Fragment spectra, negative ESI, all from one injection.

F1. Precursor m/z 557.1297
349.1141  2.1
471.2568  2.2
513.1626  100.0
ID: Unassigned. Elutes at 64.4 min. Collision energy 35.

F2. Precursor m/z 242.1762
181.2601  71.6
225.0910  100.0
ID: Tentative composition C13H24NO3-. A better scan would help confirm this. Some main peaks are unassigned, so the spectrum may be mixed. Elutes at 62.7 min. Collision energy 35.

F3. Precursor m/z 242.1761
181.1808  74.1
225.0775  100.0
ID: Tentative composition C13H24NO3-. A better scan would help confirm this. Some main peaks are unassigned, so the spectrum may be mixed. Elutes at 62.8 min. Collision energy 35.

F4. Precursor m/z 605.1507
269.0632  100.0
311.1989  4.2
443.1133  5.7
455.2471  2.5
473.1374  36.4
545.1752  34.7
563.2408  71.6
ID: Tentative composition C28H29O15-. A better scan would help confirm this. Some main peaks are unassigned, so the spectrum may be mixed. Elutes at 65.4 min. Collision energy 35.

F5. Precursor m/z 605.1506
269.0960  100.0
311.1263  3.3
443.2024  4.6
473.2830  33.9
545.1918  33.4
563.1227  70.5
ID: Tentative composition C28H29O15-. Some main peaks are unassigned, so the spectrum may be mixed. Elutes at 62.1 min. Collision energy 35.

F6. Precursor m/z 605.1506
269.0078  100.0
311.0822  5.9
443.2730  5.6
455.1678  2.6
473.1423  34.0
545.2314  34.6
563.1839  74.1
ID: Tentative composition C28H29O15-. A better scan would help confirm this. Elutes at 64.9 min. Collision energy 35.

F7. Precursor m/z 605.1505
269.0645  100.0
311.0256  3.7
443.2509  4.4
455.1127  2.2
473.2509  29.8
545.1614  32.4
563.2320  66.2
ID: Tentative composition C28H29O15-. A better scan would help confirm this. Elutes at 64.0 min. Collision energy 35.

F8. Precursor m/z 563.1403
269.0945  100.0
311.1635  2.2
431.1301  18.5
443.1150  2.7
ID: The ion is C26H27O14-. A better scan would help confirm this. Some main peaks are unassigned, so the spectrum may be mixed. Elutes at 65.0 min. Collision energy 35.

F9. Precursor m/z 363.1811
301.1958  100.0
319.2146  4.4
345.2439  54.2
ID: Tentative composition C20H27O6-. Some main peaks are unassigned, so the spectrum may be mixed. Elutes at 65.1 min. Collision energy 35.

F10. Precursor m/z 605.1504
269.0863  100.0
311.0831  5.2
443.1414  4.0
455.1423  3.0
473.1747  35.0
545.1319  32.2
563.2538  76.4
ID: Tentative composition C28H29O15-. A better scan would help confirm this. Elutes at 63.5 min. Collision energy 35.

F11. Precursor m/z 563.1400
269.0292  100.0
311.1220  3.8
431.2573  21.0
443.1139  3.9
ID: Tentatively Apiin, O=c1cc(-c2ccc(O)cc2)oc2cc(OC3OC(CO)C(O)C(O)C3OC3OCC(O)(CO)C3O)cc(O)c12 or a related isomer (C26H28O14, [M-H]-). Confidence 0.57. Elutes at 62.1 min. Collision energy 35.
Peak assignments: 269.0292 C11H9O8-

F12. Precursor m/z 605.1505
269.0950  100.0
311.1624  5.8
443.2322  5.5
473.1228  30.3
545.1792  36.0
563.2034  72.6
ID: Tentative composition C28H29O15-. A better scan would help confirm this. Elutes at 62.6 min. Collision energy 35.

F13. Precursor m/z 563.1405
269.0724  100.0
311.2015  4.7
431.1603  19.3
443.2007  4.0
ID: The ion is C26H27O14-. A better scan would help confirm this. Some main peaks are unassigned, so the spectrum may be mixed. Elutes at 63.5 min. Collision energy 35.

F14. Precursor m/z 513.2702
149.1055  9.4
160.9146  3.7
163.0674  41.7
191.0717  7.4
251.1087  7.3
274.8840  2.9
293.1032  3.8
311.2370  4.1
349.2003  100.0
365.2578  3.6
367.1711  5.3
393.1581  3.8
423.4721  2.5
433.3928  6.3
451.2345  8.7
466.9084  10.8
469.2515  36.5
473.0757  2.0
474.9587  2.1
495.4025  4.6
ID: Tentative composition C26H41O10-. Elutes at 65.1 min. Collision energy 35.

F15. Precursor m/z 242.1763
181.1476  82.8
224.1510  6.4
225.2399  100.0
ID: Tentative composition C13H24NO3-. A better scan would help confirm this. Some main peaks are unassigned, so the spectrum may be mixed. Elutes at 62.7 min. Collision energy 35.

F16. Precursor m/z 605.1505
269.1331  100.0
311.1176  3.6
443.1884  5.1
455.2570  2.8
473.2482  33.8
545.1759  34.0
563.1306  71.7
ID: Tentative composition C28H29O15-. A better scan would help confirm this. Some main peaks are unassigned, so the spectrum may be mixed. Elutes at 63.0 min. Collision energy 35.

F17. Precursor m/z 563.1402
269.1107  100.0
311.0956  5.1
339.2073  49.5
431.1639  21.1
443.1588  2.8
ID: Tentative composition C26H27O14-. A better scan would help confirm this. Some main peaks are unassigned, so the spectrum may be mixed. The spectrum may be mixed. Elutes at 62.6 min. Collision energy 35.

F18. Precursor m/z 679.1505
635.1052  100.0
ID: Tentative composition C30H31O18-. A better scan would help confirm this. Some main peaks are unassigned, so the spectrum may be mixed. Elutes at 64.8 min. Collision energy 35.

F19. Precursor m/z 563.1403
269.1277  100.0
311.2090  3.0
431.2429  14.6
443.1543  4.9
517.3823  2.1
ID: Tentative composition C26H27O14-. A better scan would help confirm this. Some main peaks are unassigned, so the spectrum may be mixed. Elutes at 63.0 min. Collision energy 35.

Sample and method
Listed for the study as a whole: Petroselinum crispum, blank sample
Instrument: LTQ-FT (Thermo Fisher Scientific)
Run details: cultivar: Paramount; organism: Petroselinum crispum; tissue: shoot
Project: LC-MS analysis of parsley
